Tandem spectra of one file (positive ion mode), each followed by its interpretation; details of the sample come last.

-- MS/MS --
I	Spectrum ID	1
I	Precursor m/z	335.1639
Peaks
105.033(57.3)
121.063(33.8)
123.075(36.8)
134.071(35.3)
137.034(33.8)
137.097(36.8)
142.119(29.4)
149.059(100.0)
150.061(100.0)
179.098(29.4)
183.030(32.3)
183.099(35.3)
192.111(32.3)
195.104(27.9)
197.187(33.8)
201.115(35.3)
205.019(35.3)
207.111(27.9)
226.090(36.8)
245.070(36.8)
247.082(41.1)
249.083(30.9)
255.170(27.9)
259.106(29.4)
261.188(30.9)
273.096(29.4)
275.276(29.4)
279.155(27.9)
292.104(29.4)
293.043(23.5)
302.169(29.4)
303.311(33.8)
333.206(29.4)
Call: Best ion formula, uncertain: C20H24NaO3+. This ion alone may not settle the call. Some main peaks are unassigned, so the spectrum may be mixed. RT 3.7 min.

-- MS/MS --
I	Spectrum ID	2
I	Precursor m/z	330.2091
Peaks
101.021(5.1) C4H5O3+
105.032(43.8) C7H5O+
106.038(5.9)
106.064(5.9) C7H8N+
107.086(6.6) C8H11+
108.053(5.6)
127.111(5.6) C8H15O+
144.088(6.4)
144.141(5.3)
149.058(100.0) C9H9O2+
150.026(5.3)
150.061(8.1)
151.105(6.4)
153.069(6.1) C12H9+
155.112(5.1)
165.034(6.4)
165.126(4.8) C11H17O+
168.069(6.1)
179.029(4.8)
179.138(6.1)
186.153(6.1)
187.088(4.8)
197.114(4.8) C11H17O3+
209.119(22.1)
219.090(9.2)
238.127(6.4)
268.160(6.1)
271.099(5.1)
279.203(6.4)
280.136(5.1)
293.295(5.6)
295.188(15.5)
296.191(6.6)
297.193(8.4)
298.146(5.6)
328.246(5.1)
Call: Best ion formula, uncertain: C20H28NO3+. A better scan would help confirm this. RT 3.8 min.

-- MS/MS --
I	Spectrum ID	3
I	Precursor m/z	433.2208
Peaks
91.054(3.0)
97.100(3.1)
98.105(3.8)
107.085(5.6) C8H11+
109.098(2.9)
118.076(3.3)
123.044(3.1)
125.095(3.4)
142.093(3.0)
163.071(3.4)
167.107(3.4)
171.101(8.0) C9H15O3+
189.111(5.9) C9H17O4+
199.105(3.1)
213.111(4.4) C11H17O4+
220.080(3.4)
227.127(100.0) C12H19O4+
228.127(12.5)
230.143(3.1)
233.077(3.8)
245.138(58.7) C12H21O5+
246.138(4.1)
247.144(3.8)
293.134(5.8) C16H21O5+
295.147(3.9)
335.041(3.8)
359.252(3.6)
395.225(3.5)
397.221(30.5)
398.223(8.0)
413.255(3.3)
415.230(80.2)
416.236(17.9)
417.243(4.8)
430.251(3.1)
431.238(6.1)
Call: Best ion formula, uncertain: C24H33O7+. The call may need more than this one scan. RT 4.3 min.

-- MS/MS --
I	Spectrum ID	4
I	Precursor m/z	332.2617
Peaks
95.083(5.9)
105.033(19.9) C7H5O+
105.067(9.6)
107.086(5.9) C8H11+
109.101(5.3) C8H13+
119.095(6.6)
121.099(11.9) C9H13+
123.112(5.0)
124.100(5.5)
133.060(5.0)
135.115(47.3) C10H15+
136.119(6.8)
137.122(5.5)
141.123(5.0)
149.058(100.0) C9H9O2+
150.059(13.2)
151.065(5.3)
153.126(22.1) C10H17O+
154.132(5.7)
169.122(4.8) C10H17O2+
190.050(4.8)
191.179(28.3) C14H23+
199.081(6.6)
207.074(5.7)
209.190(8.9) C14H25O+
217.123(6.2) C14H17O2+
218.000(5.3)
218.978(6.2)
223.117(4.8)
229.084(5.5)
266.114(5.3)
268.264(4.8)
269.270(4.8)
281.128(4.8)
285.062(6.6)
329.310(5.5)
Call: Best ion formula, uncertain: C21H34NO2+. RT 5.1 min.

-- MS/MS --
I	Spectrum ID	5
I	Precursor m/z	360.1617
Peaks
105.032(26.8) C7H5O+
106.035(2.5)
111.046(3.2)
116.058(3.6)
118.082(3.7)
133.106(2.5)
137.095(2.5)
145.116(2.5)
162.842(2.5)
163.074(100.0) C10H11O2+
163.121(5.2)
164.079(18.8)
167.099(2.5)
201.143(2.8)
210.166(3.1)
217.141(2.7)
228.074(3.4)
233.106(2.7)
256.126(3.3)
270.059(2.8)
281.105(3.1)
306.693(2.8)
317.170(4.5)
325.189(2.1)
325.245(2.7)
330.201(2.7)
344.263(2.9)
345.275(3.1)
358.192(2.9)
Call: C16H26NO8+; most likely C16H22O8 as [M+NH4]+. No structure assigned. A better scan would help confirm this. RT 5.3 min.

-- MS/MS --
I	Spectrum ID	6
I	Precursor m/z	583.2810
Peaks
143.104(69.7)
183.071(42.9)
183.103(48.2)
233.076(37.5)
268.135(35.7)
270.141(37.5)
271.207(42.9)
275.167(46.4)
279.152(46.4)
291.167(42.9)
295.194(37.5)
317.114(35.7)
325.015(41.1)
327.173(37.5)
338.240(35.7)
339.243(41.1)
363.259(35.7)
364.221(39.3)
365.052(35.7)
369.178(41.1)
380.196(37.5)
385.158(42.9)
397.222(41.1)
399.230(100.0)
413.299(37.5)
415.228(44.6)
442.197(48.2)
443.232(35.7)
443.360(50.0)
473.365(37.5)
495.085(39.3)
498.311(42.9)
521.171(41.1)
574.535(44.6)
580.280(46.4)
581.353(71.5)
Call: Best ion formula, uncertain: C38H40NaO4+. This ion alone may not settle the call. RT 5.5 min.

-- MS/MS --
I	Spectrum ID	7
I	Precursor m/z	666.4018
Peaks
104.107(6.6) C5H14NO+
121.062(4.9) C8H9O+
124.996(11.0)
148.079(5.6)
149.056(5.6)
150.097(5.1)
177.087(5.9)
183.103(5.4)
184.072(51.5) C5H15NO4P+
221.140(5.9)
223.093(5.4) C12H15O4+
245.073(5.9)
275.945(5.6)
277.172(5.6)
287.073(5.1) C12H15O8+
294.119(5.4) C11H20NO8+
313.153(5.4)
319.228(5.6)
321.130(6.1)
323.261(6.4)
337.224(6.1)
349.194(5.1)
365.130(22.3)
366.138(9.6)
367.141(6.6)
367.245(100.0) C21H35O5+
368.249(28.4)
369.249(7.8)
371.174(5.4)
393.747(7.6)
427.352(5.9) C29H47O2+
536.316(5.4)
610.429(5.9)
627.912(5.4)
657.361(5.6)
663.459(11.5)
Call: Likely the lipid PC 24:2;O3 (C32H60NO11P, [M+H]+). A better scan would help confirm this. RT 6.4 min.

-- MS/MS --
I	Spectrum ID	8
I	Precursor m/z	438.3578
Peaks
89.062(2.1)
133.084(27.2)
134.087(2.6)
151.097(2.5)
163.133(2.6)
177.111(10.6)
183.210(4.2) C13H27+
184.211(3.3)
195.123(3.1)
221.139(4.2)
227.102(3.6)
239.148(72.9)
240.151(13.3)
271.260(5.4) C17H35O2+
315.285(5.1) C19H39O3+
333.294(3.6)
367.258(4.8)
421.350(100.0)
422.354(26.7)
423.359(5.2)
Call: Best ion formula, uncertain: C26H48NO4+. This ion alone may not settle the call. RT 6.9 min.

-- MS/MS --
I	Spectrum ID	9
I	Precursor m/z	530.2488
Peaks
91.053(4.8) C7H7+
105.033(21.7) C7H5O+
119.048(33.3) C8H7O+
120.054(2.5)
123.042(3.8)
129.050(2.3)
133.081(2.3)
137.059(10.1) C8H9O2+
171.033(2.6)
177.089(71.8) C11H13O2+
178.092(12.2)
191.104(100.0) C12H15O2+
192.109(16.5)
193.119(2.3)
233.074(2.3)
236.142(2.2)
253.074(2.4)
313.984(2.2)
327.205(2.4)
328.196(3.7)
338.108(2.3)
362.977(2.3)
377.194(23.5) C21H29O6+
378.196(9.1)
379.205(2.6)
391.209(15.8) C22H31O6+
392.213(7.3)
393.182(2.4)
440.718(2.4)
511.401(2.9)
513.250(4.1)
514.247(2.7)
516.397(2.2)
527.382(3.2)
527.419(3.0)
528.293(2.2)
Call: Best ion formula, uncertain: C32H36NO6+. RT 7.0 min.

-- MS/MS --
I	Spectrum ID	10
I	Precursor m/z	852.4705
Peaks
101.059(11.5) C5H9O2+
105.033(37.8) C7H5O+
106.035(5.6)
111.043(33.7) C6H7O2+
123.041(9.3)
129.052(20.8)
155.107(6.0) C9H15O2+
177.089(100.0) C11H13O2+
178.094(8.7)
183.099(17.1) C10H15O3+
201.110(36.0) C10H17O4+
202.115(6.2)
241.179(6.2) C14H25O3+
255.157(8.0) C14H23O4+
313.235(49.2) C18H33O4+
314.236(18.7)
345.133(5.2)
377.192(36.1)
378.196(11.7)
383.199(6.9) C27H27O2+
401.214(18.1) C20H33O8+
423.194(7.9)
481.275(5.9) C26H41O8+
491.280(6.0) C24H43O10+
513.340(20.9) C28H49O8+
514.345(11.1) C31H48NO5+
529.257(8.7) C26H41O11+
545.232(15.6) C29H37O10+
577.296(16.6) C31H45O10+
578.299(13.6)
599.284(7.7) C26H47O15+
714.443(7.4) C37H64NO12+
723.352(6.5) C37H55O14+
735.430(9.3) C40H63O12+
745.336(6.9)
835.471(12.9)
Call: Best ion formula, uncertain: C44H70NO15+. RT 8.3 min.

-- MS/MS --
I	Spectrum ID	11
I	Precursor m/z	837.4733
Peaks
117.088(6.4)
221.143(5.7)
223.209(5.7)
233.078(7.2)
243.163(6.7)
251.047(5.9)
253.786(5.7)
261.099(5.7)
269.713(6.7)
309.280(8.5) C20H37O2+
336.907(6.2)
337.104(14.1)
338.106(5.9)
338.145(6.4)
365.134(100.0)
366.136(57.9)
367.144(12.3)
368.235(6.4)
385.798(6.7)
413.198(5.9)
418.182(5.9)
449.366(13.1)
450.367(7.2)
489.338(5.7) C26H49O8+
493.384(8.7)
495.306(7.5) C26H48KO6+
578.923(5.9)
649.512(6.2)
672.318(5.7)
755.705(5.7)
812.254(5.9)
815.555(6.2)
833.477(6.4)
834.532(6.7)
834.624(6.9)
835.547(29.6)
Call: C43H74KO13+; most likely C43H74O13 as [M+K]+. No structure assigned. This ion alone may not settle the call. RT 9.2 min.

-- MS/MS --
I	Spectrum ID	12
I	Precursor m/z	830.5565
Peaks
101.057(16.1) C5H9O2+
111.043(29.9) C6H7O2+
112.045(16.1)
129.053(77.2) C6H9O3+
147.070(12.3)
179.106(19.4) C11H15O2+
183.101(37.0) C10H15O3+
201.109(32.7) C10H17O4+
215.126(35.1) C11H19O4+
216.132(11.9)
241.162(11.9)
269.720(11.4)
299.237(14.2) C21H31O+
327.251(25.1) C19H35O4+
341.268(100.0) C20H37O4+
353.428(11.9)
365.131(22.3)
377.190(12.8)
415.231(14.7) C21H35O8+
439.919(11.9)
487.322(25.1) C26H47O8+
495.291(20.9) C27H43O8+
509.307(19.4) C28H45O8+
541.367(61.1) C30H53O8+
543.273(17.1) C27H43O11+
563.357(28.4)
583.269(21.8)
669.426(20.9)
687.432(37.0) C36H63O12+
688.436(15.2)
709.415(96.7)
813.574(59.7)
814.571(34.1)
827.610(15.6)
827.657(15.6)
828.146(20.4)
Call: Best ion formula, uncertain: C44H80NO13+. RT 9.3 min.

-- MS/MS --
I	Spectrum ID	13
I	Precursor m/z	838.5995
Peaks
108.084(26.9)
115.110(24.0) C7H15O+
117.088(36.5)
129.051(34.6) C4H10NaO3+
139.110(26.9) C9H15O+
173.151(43.3) C10H21O2+
174.140(29.8)
177.084(24.0)
226.120(23.1)
227.195(39.4)
228.205(48.1)
231.193(48.1) C13H27O3+
233.177(25.0)
234.081(26.9)
269.246(68.2) C17H33O2+
292.083(30.8)
308.261(37.5)
309.279(60.6) C20H37O2+
310.278(28.8)
337.102(31.7)
341.267(35.6)
365.132(52.9)
371.231(24.0)
372.247(32.7)
382.093(25.0)
497.360(23.1) C25H53O9+
555.382(24.0)
603.395(24.0)
607.427(35.6)
821.629(25.0)
834.531(24.0)
835.551(100.0)
836.181(26.9)
836.551(68.2)
836.636(34.6)
836.709(57.7)
Call: Best ion formula, uncertain: C45H85NNaO11+. This ion alone may not settle the call. RT 9.7 min.

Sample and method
Sample origin: Homo sapiens
MS platform: maXis
Material: skin swab
Project: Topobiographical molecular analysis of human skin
